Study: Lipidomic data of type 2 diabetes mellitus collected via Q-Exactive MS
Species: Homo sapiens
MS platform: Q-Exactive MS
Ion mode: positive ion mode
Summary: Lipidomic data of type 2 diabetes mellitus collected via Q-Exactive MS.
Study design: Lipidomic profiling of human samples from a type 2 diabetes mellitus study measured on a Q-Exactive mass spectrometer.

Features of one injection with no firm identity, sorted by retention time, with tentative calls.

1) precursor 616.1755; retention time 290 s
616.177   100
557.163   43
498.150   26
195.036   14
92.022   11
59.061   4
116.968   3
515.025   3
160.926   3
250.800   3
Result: No annotation.

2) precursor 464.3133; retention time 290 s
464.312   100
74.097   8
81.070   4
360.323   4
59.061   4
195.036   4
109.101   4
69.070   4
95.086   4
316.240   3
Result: Tentatively the lipid LPE O-18:2 (C23H46NO6P, [M+H]+). This scan alone may not settle the call.
Annotated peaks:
- 69.070 C5H9+
- 74.097 C4H12N+
- 81.070 C6H9+
- 95.086 C7H11+
- 109.101 C8H13+
- 464.312 precursor

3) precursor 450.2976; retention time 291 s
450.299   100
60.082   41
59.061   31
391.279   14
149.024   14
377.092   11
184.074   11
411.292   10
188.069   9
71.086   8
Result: Probably FA 18:2 amide of phenylalanine, C27H41NO3, as [M+Na]+. This ion alone may not settle the call.
Annotated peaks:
- 60.082 C3H10N+
- 71.086 C5H11+
- 149.024 C8H5O3+
- 184.074 C10H11NNaO+
- 188.069 C9H11NNaO2+
- 450.299 precursor

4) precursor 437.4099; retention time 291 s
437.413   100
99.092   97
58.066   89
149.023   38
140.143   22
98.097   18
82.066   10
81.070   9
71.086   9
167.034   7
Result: C27H53N2O2+; most likely C27H52N2O2 as [M+H]+. No structure assigned.
Annotated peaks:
- 58.066 C3H8N+
- 71.086 C5H11+
- 81.070 C6H9+
- 82.066 C5H8N+
- 98.097 C6H12N+
- 99.092 C5H11N2+
- 140.143 C9H18N+
- 437.413 precursor

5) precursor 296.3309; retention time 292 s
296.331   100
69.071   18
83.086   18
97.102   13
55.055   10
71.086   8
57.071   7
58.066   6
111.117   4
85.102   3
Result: C20H42N+; most likely C20H41N as [M+H]+. No structure assigned.
Annotated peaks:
- 55.055 C4H7+
- 57.071 C4H9+
- 58.066 C3H8N+
- 69.071 C5H9+
- 71.086 C5H11+
- 83.086 C6H11+
- 85.102 C6H13+
- 97.102 C7H13+
- 111.117 C8H15+
- 296.331 precursor

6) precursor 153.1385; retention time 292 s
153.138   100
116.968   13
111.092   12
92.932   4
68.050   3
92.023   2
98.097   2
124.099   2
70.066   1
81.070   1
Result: The ion is C9H17N2+.
Annotated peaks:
- 68.050 C4H6N+ loss of C5H11N
- 70.066 C4H8N+ loss of C5H9N
- 81.070 C6H9+ loss of C3H8N2
- 98.097 C6H12N+ loss of C3H5N
- 111.092 C6H11N2+ loss of C3H6
- 153.138 precursor

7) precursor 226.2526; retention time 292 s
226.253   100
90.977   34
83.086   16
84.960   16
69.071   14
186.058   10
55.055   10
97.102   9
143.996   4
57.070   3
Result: Ion formula probably C15H32N+. The call may need more than this one scan.

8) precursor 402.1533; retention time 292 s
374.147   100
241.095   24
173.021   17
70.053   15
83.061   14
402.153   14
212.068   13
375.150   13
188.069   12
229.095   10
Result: Fragments with one fitting formula: 83.061 C4H7N2+.

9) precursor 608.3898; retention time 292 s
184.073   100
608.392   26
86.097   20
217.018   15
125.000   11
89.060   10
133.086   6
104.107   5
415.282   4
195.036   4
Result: Tentatively the lipid PC 22:1;O (C30H58NO9P, [M+H]+).
Annotated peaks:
- 86.097 C5H12N+
- 89.060 C4H9O2+
- 104.107 C5H14NO+
- 125.000 C2H6O4P+
- 133.086 C6H13O3+
- 184.073 C5H15NO4P+
- 415.282 C19H44O7P+
- 608.392 precursor

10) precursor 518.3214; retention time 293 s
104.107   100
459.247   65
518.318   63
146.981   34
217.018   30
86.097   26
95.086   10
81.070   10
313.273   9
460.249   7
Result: Fragments with one fitting formula: 104.107 C5H14NO+, 95.086 C7H11+, 86.097 C5H12N+, 81.070 C6H9+. Often a marker: 104.107 (choline), 86.097 (leucine or isoleucine immonium); isomers are possible.

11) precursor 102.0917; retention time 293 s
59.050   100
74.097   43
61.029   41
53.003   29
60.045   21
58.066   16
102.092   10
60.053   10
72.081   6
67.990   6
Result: Ion formula probably C5H12NO+.
Annotated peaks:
- 58.066 C3H8N+ loss of C2H4O
- 59.050 C3H7O+ loss of C2H5N
- 60.045 C2H6NO+ loss of C3H6
- 72.081 C4H10N+ loss of CH2O
- 74.097 C4H12N+ loss of CO
- 102.092 precursor

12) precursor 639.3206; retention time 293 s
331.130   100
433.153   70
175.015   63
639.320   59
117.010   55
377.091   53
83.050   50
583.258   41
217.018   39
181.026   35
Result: Fragments with one fitting formula: 83.050 C5H7O+.

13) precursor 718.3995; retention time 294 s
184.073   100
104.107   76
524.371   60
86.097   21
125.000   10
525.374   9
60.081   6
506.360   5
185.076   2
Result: Fragments with one fitting formula: 104.107 C5H14NO+, 86.097 C5H12N+. Often a marker: 104.107 (choline); isomers are possible.

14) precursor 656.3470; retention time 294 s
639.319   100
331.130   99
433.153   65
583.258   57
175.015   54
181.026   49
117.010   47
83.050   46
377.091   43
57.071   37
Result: Fragments with one fitting formula: 83.050 C5H7O+.

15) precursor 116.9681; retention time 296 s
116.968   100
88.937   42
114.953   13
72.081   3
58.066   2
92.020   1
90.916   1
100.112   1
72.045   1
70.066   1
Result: Likely inorganic or metal-containing ion.
